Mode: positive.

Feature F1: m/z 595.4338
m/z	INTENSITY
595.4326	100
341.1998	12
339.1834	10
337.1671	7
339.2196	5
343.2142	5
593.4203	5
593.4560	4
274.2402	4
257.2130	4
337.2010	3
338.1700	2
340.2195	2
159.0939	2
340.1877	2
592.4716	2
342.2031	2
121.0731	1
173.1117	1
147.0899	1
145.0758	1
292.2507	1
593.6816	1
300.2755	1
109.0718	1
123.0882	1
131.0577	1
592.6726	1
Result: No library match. Formula: undetermined. Fragments with one fitting formula: 145.0758 C9H9N2+. Observed at 618 s.

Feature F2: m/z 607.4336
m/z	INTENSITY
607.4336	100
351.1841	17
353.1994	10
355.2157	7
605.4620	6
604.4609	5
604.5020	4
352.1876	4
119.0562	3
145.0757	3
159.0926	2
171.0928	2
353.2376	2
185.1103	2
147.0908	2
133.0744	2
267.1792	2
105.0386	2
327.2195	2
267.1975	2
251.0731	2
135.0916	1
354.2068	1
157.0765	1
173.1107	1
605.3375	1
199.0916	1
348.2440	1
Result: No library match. Formula: undetermined. Fragments with one fitting formula: 157.0765 C10H9N2+, 145.0757 C9H9N2+, 135.0916 C8H11N2+. Observed at 622 s.

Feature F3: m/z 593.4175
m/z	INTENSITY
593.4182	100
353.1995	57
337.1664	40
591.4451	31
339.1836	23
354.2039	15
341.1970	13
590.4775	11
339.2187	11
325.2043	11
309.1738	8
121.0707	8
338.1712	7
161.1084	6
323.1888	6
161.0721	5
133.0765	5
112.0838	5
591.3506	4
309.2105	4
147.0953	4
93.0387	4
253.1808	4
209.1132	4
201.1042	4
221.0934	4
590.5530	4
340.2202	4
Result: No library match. Formula: undetermined. Fragments with one fitting formula: 133.0765 C8H9N2+. Observed at 625 s.

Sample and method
Sample origin: Sarcophyton glaucum
Mass spectrometer: maXis
Run details: extract: dichloromethane-methanol (1:1); genotype: clade F; method: C18 reverse phase, ESI positive, maXis; material: soft coral tissue, dried; latitude and longitude as deposited: 7.27 N, 134.53 E
Project: Sarcophyton coral samples from Palau
